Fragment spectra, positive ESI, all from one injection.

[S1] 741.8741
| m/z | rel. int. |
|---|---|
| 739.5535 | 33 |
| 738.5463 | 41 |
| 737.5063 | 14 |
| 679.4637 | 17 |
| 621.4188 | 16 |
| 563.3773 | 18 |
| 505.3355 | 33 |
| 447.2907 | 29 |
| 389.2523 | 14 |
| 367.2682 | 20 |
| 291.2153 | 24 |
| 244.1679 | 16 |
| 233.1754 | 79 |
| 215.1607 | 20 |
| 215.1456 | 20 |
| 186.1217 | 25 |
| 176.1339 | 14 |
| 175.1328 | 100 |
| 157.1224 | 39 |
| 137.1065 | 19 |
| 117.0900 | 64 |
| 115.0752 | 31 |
Fragments with one fitting formula: 157.1224 C9H17O2+, 137.1065 C8H13N2+. RT = 10.4 min

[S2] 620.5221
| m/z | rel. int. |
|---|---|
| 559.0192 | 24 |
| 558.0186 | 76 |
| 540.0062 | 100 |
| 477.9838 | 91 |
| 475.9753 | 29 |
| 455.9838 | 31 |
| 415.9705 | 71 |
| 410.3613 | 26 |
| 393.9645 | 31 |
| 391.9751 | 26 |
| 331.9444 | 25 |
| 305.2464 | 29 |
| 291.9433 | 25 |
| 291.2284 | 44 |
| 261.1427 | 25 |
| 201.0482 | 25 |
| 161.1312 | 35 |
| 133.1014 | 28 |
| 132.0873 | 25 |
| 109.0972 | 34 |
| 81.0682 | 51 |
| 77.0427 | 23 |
Ion formula probably C38H70NO5+. Some main peaks are unassigned, so the spectrum may be mixed. RT = 10.4 min

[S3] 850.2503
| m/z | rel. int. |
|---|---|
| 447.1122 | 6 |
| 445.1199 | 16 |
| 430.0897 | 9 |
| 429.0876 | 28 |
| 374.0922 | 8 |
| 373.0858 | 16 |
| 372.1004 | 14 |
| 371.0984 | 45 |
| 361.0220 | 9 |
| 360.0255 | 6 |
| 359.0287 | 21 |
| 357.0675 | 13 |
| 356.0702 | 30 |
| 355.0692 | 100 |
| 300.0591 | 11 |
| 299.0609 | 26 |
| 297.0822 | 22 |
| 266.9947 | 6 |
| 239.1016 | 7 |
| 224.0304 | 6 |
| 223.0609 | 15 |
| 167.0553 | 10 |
Reads as siloxane background ion. (p = 0.95). RT = 10.7 min

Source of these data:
Sample origin: Mus musculus
MS platform: maXis
Preparation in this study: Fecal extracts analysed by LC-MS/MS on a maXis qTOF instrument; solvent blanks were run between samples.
Time: before antibiotics
Material: feces
Treatment: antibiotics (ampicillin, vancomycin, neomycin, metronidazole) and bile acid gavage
Method: maXis qTOF, LC-MS/MS
Project: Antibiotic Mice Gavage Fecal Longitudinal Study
